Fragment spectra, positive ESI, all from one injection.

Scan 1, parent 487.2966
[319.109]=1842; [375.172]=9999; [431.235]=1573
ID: [M+H]+ of C29H43O4P; best candidate, uncertain: CC(C)(C)c1cc2c(c(C(C)(C)C)c1)OP(=O)(O)Oc1c(cc(C(C)(C)C)cc1C(C)(C)C)C2. It comes off at 309 s.
Assigned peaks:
319.109: C17H20O4P+
375.172: C21H28O4P+
431.235: C25H36O4P+ loss of C4H8
Structure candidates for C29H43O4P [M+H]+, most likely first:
CC(C)(C)c1cc2c(c(C(C)(C)C)c1)OP(=O)(O)Oc1c(cc(C(C)(C)C)cc1C(C)(C)C)C2 (0.53)
CC(C)(C)c1ccc2c(C(C)(C)C)c1Cc1c(C(C)(C)C)ccc(c1C(C)(C)C)OP(=O)(O)O2 (0.04)
COP1(=O)Oc2c(cc(C(C)(C)C)cc2C(C)(C)C)-c2cc(C(C)(C)C)cc(C(C)(C)C)c2O1 (0.04)
CC(C)(C)c1cc2c(c(C(C)(C)C)c1)Cc1c(cc(C(C)(C)C)cc1C(C)(C)C)OP(=O)(O)O2 (0.04)
none of these (0.35)

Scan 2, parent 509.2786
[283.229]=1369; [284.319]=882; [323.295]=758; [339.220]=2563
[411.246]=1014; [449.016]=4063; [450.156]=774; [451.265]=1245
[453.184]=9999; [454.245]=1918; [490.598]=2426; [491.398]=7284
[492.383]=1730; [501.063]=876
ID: Ion formula probably C29H43NaO4P+. Another ion of the same compound would help confirm this. Some main peaks are unassigned, so the spectrum may be mixed. It comes off at 318 s.

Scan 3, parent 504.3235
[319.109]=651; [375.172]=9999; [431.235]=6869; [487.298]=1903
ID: Ion formula probably C29H47NO4P+. It comes off at 336 s.
Assigned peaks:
319.109: C17H20O4P+
375.172: C21H28O4P+
431.235: C25H36O4P+ loss of C4H11N
487.298: C29H44O4P+ loss of NH3
Structure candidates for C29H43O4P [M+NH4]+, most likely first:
CC(C)(C)c1cc2c(c(C(C)(C)C)c1)OP(=O)(O)Oc1c(cc(C(C)(C)C)cc1C(C)(C)C)C2 (0.47)
none of these (0.53)

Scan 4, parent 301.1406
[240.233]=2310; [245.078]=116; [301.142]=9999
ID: Ion formula C16H22NaO4+; adduct and structure open. Another ion of the same compound would help confirm this. It comes off at 337 s.

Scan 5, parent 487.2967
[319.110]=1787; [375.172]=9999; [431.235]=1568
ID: [M+H]+ of C29H43O4P; best candidate, uncertain: CC(C)(C)c1cc2c(c(C(C)(C)C)c1)OP(=O)(O)Oc1c(cc(C(C)(C)C)cc1C(C)(C)C)C2. It comes off at 338 s.
Assigned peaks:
319.110: C17H20O4P+
375.172: C21H28O4P+
431.235: C25H36O4P+ loss of C4H8
Structure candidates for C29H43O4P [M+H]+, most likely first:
CC(C)(C)c1cc2c(c(C(C)(C)C)c1)OP(=O)(O)Oc1c(cc(C(C)(C)C)cc1C(C)(C)C)C2 (0.53)
CC(C)(C)c1ccc2c(C(C)(C)C)c1Cc1c(C(C)(C)C)ccc(c1C(C)(C)C)OP(=O)(O)O2 (0.04)
COP1(=O)Oc2c(cc(C(C)(C)C)cc2C(C)(C)C)-c2cc(C(C)(C)C)cc(C(C)(C)C)c2O1 (0.04)
CC(C)(C)c1cc2c(c(C(C)(C)C)c1)Cc1c(cc(C(C)(C)C)cc1C(C)(C)C)OP(=O)(O)O2 (0.04)
none of these (0.35)

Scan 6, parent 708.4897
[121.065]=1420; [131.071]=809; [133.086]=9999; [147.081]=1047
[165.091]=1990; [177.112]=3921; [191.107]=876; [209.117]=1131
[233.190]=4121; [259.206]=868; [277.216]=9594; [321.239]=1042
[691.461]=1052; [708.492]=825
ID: Likely formula C36H66O12 ([M+NH4]+, ion C36H70NO12+). It comes off at 343 s.
Assigned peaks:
121.065: C8H9O+
131.071: C6H11O3+
133.086: C6H13O3+
147.081: C10H11O+
165.091: C10H13O2+
177.112: C8H17O4+
191.107: C12H15O2+
209.117: C12H17O3+
233.190: C16H25O+
259.206: C18H27O+
277.216: C18H29O2+
691.461: C36H67O12+ loss of NH3
708.492: precursor
Structure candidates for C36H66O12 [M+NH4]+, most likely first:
Octoxynol-11, CC(C)(C)CC(C)(C)c1ccc(OCCOCCOCCOCCOCCOCCOCCOCCOCCOCCOCCO)cc1 (0.44)
CCCCCCCCc1ccc(OCCOCCOCCOCCOCCOCCOCCOCCOCCOCCOCCO)cc1 (0.20)
none of these (0.36)

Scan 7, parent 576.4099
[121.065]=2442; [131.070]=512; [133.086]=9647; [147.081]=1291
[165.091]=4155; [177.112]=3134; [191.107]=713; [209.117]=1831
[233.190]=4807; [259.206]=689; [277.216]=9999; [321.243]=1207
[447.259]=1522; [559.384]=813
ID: [M+NH4]+ of C30H54O9; best candidate, uncertain: Anapoe-X-114, CC(C)(C)CC(C)(C)c1ccc(OCCOCCOCCOCCOCCOCCOCCOCCO)cc1. It comes off at 353 s.
Assigned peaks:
121.065: C8H9O+
131.070: C6H11O3+
133.086: C6H13O3+
147.081: C10H11O+
165.091: C10H13O2+
177.112: C8H17O4+
191.107: C12H15O2+
209.117: C12H17O3+
233.190: C16H25O+
259.206: C18H27O+
277.216: C18H29O2+
447.259: C22H39O9+
559.384: C30H55O9+ loss of NH3
Structure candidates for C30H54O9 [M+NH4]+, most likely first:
Anapoe-X-114, CC(C)(C)CC(C)(C)c1ccc(OCCOCCOCCOCCOCCOCCOCCOCCO)cc1 (0.61)
none of these (0.39)

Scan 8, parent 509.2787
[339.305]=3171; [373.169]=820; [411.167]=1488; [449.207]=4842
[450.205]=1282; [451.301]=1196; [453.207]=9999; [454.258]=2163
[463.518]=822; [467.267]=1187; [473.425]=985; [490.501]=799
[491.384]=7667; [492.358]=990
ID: Ion formula C29H43NaO4P+; adduct and structure open. Another ion of the same compound would help confirm this. It comes off at 365 s.

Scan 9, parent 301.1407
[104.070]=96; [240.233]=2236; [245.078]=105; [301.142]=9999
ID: Ion formula probably C16H22NaO4+. It comes off at 367 s.

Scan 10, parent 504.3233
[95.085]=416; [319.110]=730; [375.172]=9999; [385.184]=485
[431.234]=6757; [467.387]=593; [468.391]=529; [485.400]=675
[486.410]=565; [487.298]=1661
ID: Ion formula probably C29H47NO4P+. It comes off at 369 s.
Assigned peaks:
95.085: C7H11+
319.110: C17H20O4P+
375.172: C21H28O4P+
431.234: C25H36O4P+ loss of C4H11N
487.298: C29H44O4P+ loss of NH3
Structure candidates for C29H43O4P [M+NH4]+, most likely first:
CC(C)(C)c1cc2c(c(C(C)(C)C)c1)OP(=O)(O)Oc1c(cc(C(C)(C)C)cc1C(C)(C)C)C2 (0.47)
none of these (0.53)

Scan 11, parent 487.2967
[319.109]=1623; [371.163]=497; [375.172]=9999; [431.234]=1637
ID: [M+H]+ of C29H43O4P; best candidate, uncertain: CC(C)(C)c1cc2c(c(C(C)(C)C)c1)OP(=O)(O)Oc1c(cc(C(C)(C)C)cc1C(C)(C)C)C2. It comes off at 370 s.
Assigned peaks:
319.109: C17H20O4P+
375.172: C21H28O4P+
431.234: C25H36O4P+ loss of C4H8
Structure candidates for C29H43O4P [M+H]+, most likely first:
CC(C)(C)c1cc2c(c(C(C)(C)C)c1)OP(=O)(O)Oc1c(cc(C(C)(C)C)cc1C(C)(C)C)C2 (0.52)
none of these (0.48)

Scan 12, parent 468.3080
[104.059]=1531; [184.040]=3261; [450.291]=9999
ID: Ion formula probably C22H47NO7P+. It comes off at 374 s.

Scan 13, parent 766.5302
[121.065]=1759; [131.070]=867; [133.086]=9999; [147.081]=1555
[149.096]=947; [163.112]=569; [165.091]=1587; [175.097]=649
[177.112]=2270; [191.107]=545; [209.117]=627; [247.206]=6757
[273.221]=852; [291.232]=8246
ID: [M+NH4]+ of C39H72O13; a weak lead is CCCCCCCCCc1ccc(OCCOCCOCCOCCOCCOCCOCCOCCOCCOCCOCCOCCO)cc1 or something close to it. It comes off at 381 s.
Assigned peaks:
121.065: C8H9O+
131.070: C6H11O3+
133.086: C6H13O3+
147.081: C10H11O+
149.096: C10H13O+
163.112: C11H15O+
165.091: C10H13O2+
175.097: C8H15O4+
177.112: C8H17O4+
191.107: C12H15O2+
209.117: C12H17O3+
247.206: C17H27O+
273.221: C19H29O+
291.232: C19H31O2+
Structure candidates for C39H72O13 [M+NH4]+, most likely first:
CCCCCCCCCc1ccc(OCCOCCOCCOCCOCCOCCOCCOCCOCCOCCOCCOCCO)cc1 (0.36)
CCC(C)CCC(CC)c1ccc(OCCOCCOCCOCCOCCOCCOCCOCCOCCOCCOCCOCCO)cc1 (0.04)
CCCCCCC(C)(C)c1ccc(OCCOCCOCCOCCOCCOCCOCCOCCOCCOCCOCCOCCO)cc1 (0.03)
none of these (0.57)

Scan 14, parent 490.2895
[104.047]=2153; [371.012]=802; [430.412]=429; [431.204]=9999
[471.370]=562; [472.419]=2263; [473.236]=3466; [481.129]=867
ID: Ion formula probably C22H46NNaO7P+. It comes off at 385 s.

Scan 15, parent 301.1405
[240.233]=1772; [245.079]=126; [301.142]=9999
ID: Ion formula C16H22NaO4+; adduct and structure open. Another ion of the same compound would help confirm this. It comes off at 387 s.

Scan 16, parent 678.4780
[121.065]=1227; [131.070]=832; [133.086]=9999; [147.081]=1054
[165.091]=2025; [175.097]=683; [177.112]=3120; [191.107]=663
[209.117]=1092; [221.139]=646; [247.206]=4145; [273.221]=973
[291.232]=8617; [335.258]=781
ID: [M+NH4]+ of C35H64O11; a weak lead is CCCCCCCCCc1ccc(OCCOCCOCCOCCOCCOCCOCCOCCOCCOCCO)cc1 or something close to it. It comes off at 390 s.
Assigned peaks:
121.065: C8H9O+
131.070: C6H11O3+
133.086: C6H13O3+
147.081: C10H11O+
165.091: C10H13O2+
175.097: C8H15O4+
177.112: C8H17O4+
191.107: C12H15O2+
209.117: C12H17O3+
221.139: C10H21O5+
247.206: C17H27O+
273.221: C19H29O+
291.232: C19H31O2+
335.258: C21H35O3+
Structure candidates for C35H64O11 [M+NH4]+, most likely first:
CCCCCCCCCc1ccc(OCCOCCOCCOCCOCCOCCOCCOCCOCCOCCO)cc1 (0.34)
CC(C)CC(C)CC(C)c1ccc(OCCOCCOCCOCCOCCOCCOCCOCCOCCOCCO)cc1 (0.06)
CCC(C)CCC(CC)c1ccc(OCCOCCOCCOCCOCCOCCOCCOCCOCCOCCO)cc1 (0.06)
CCCCCCC(C)(C)c1ccc(OCCOCCOCCOCCOCCOCCOCCOCCOCCOCCO)cc1 (0.04)
CC(C)CCCCCCc1ccc(OCCOCCOCCOCCOCCOCCOCCOCCOCCOCCO)cc1 (0.03)
none of these (0.47)

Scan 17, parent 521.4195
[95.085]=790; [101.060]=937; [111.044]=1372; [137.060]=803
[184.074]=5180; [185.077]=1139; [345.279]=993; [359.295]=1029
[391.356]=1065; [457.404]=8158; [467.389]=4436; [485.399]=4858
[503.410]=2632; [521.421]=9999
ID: Precursor loses H2O to 503.410, 2 H2O to 485.399, 3 H2O to 467.389, CH2O2 + H2O to 457.404. By mass alone: 137.060 C8H9O2+, 111.044 C6H7O2+, 101.060 C5H9O2+, 95.085 C7H11+. It comes off at 392 s.

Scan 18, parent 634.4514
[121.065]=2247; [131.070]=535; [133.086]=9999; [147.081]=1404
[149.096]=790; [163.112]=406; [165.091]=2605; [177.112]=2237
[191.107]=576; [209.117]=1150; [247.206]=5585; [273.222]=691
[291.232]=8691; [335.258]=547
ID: [M+NH4]+ of C33H60O10; best candidate, uncertain: Nonoxynol-9, CCCCCCCCCc1ccc(OCCOCCOCCOCCOCCOCCOCCOCCOCCO)cc1. Likely class: Phenol ethers. It comes off at 393 s.
Assigned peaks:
121.065: C8H9O+
131.070: C6H11O3+
133.086: C6H13O3+
147.081: C10H11O+
149.096: C10H13O+
163.112: C11H15O+
165.091: C10H13O2+
177.112: C8H17O4+
191.107: C12H15O2+
209.117: C12H17O3+
247.206: C17H27O+
273.222: C19H29O+
291.232: C19H31O2+
335.258: C21H35O3+
Structure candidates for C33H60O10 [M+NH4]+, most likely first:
Nonoxynol-9, CCCCCCCCCc1ccc(OCCOCCOCCOCCOCCOCCOCCOCCOCCO)cc1 (0.52)
CCC(C)CCC(CC)c1ccc(OCCOCCOCCOCCOCCOCCOCCOCCOCCO)cc1 (0.07)
CCC(C)CC(C)(CC)c1ccc(OCCOCCOCCOCCOCCOCCOCCOCCOCCO)cc1 (0.06)
CCCCCCC(C)(C)c1ccc(OCCOCCOCCOCCOCCOCCOCCOCCOCCO)cc1 (0.05)
none of these (0.30)

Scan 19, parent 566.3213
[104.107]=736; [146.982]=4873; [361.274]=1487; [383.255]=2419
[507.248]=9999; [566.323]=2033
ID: Likely the lipid LPC 20:4 (C28H50NO7P, [M+Na]+). It comes off at 397 s.
Assigned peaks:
104.107: C5H14NO+
146.982: C2H5NaO4P+
361.274: C23H37O3+
507.248: C25H41NaO7P+ loss of C3H9N
566.323: precursor

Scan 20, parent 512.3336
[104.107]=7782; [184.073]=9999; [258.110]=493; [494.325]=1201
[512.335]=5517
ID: Tentatively the lipid LPC 16:0;O (C24H50NO8P, [M+H]+). It comes off at 401 s.
Assigned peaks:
104.107: C5H14NO+
184.073: C5H15NO4P+
258.110: C8H21NO6P+
494.325: C24H49NO7P+ loss of H2O
512.335: precursor

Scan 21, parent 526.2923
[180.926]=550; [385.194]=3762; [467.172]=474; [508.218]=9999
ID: Ion formula probably C27H45NO7P+. This scan alone may not settle the call. Some main peaks are unassigned, so the spectrum may be mixed. It comes off at 405 s.

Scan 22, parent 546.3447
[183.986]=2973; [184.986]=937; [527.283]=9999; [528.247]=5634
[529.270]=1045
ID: Ion formula probably C28H51NO7P+. What was isolated is the M+2 isotope of that ion. It comes off at 406 s.

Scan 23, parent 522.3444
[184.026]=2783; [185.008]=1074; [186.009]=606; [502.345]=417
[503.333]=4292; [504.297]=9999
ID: Ion formula probably C26H51NO7P+. What was isolated is the M+2 isotope of that ion. It comes off at 412 s.

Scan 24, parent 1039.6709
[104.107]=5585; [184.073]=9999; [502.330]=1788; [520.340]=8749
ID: Ion formula probably C52H101N2O14P2+. Likely class: Glycerophospholipids. It comes off at 414 s.
Assigned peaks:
104.107: C5H14NO+
184.073: C5H15NO4P+

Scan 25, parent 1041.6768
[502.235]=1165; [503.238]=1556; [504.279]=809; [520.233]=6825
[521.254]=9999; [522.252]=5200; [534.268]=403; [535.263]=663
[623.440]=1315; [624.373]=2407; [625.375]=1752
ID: Ion formula probably C52H101N2O14P2+. What was isolated is the M+2 isotope of that ion. It comes off at 417 s.

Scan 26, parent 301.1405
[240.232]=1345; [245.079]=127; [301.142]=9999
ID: Ion formula probably C16H22NaO4+. This scan alone may not settle the call. It comes off at 418 s.

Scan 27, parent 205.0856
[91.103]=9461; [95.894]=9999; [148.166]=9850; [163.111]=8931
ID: Ion formula probably C12H13O3+. It comes off at 425 s.

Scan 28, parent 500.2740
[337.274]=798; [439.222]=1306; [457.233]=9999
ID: Tentatively the lipid LPE 18:2 (C23H44NO7P, [M+Na]+). It comes off at 426 s.
Assigned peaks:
337.274: C21H37O3+
439.222: C21H37NaO6P+ loss of C2H7NO
457.233: C21H39NaO7P+ loss of C2H5N

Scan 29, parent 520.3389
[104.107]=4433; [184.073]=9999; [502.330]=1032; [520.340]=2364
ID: Likely formula C26H50NO7P ([M+H]+, ion C26H51NO7P+). It comes off at 433 s.
Assigned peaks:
104.107: C5H14NO+
184.073: C5H15NO4P+
502.330: C26H49NO6P+ loss of H2O
520.340: precursor

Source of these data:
Sample origin: Homo sapiens
Instrument: LTQ Velos ETD
Clinical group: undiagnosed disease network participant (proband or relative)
Method: LC-MS/MS lipidomics positive mode
Material: blood plasma
Project: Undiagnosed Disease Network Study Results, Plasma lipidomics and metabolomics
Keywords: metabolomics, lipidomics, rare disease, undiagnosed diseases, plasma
